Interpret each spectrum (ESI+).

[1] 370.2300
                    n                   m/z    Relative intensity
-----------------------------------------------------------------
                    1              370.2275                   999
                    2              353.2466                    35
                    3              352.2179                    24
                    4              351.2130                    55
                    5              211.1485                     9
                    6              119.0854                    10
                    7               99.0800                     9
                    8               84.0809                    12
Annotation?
Fragments with one fitting formula: 119.0854 C9H11+, 84.0809 C5H10N+. Eluted at 225 s.

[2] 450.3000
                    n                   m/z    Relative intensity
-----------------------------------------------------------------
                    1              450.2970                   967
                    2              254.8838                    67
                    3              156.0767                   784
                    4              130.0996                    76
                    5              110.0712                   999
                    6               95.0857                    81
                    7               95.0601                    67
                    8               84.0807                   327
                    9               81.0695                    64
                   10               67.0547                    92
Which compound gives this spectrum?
Fragments with one fitting formula: 156.0767 C6H10N3O2+, 110.0712 C5H8N3+, 95.0857 C7H11+, 95.0601 C5H7N2+, 84.0807 C5H10N+, 81.0695 C6H9+, 67.0547 C5H7+. Eluted at 224 s.

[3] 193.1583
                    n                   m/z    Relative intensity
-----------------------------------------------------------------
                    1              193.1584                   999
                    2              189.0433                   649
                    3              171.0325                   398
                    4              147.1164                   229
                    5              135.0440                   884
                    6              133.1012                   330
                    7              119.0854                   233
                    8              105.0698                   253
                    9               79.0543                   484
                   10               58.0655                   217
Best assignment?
The ion is C13H21O+. Eluted at 224 s.
Peaks: 79.0543: C6H7+; 105.0698: C8H9+ (loss of C5H12O); 119.0854: C9H11+ (loss of C4H10O); 133.1012: C10H13+ (loss of C3H8O); 147.1164: C11H15+ (loss of C2H6O); 193.1584: precursor

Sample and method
Source: Mus musculus
Acquired on: Q Exactive
Method: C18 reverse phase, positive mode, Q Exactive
Sleep: ad libitum
Latitude and longitude as deposited: 42.06 N, 87.67 W
Strain: C57BL/6N
Extract: methanol-water (1:1)
Material: stool
Treatment: MV
Time: necropsy
Title: ONR Primary - Stool
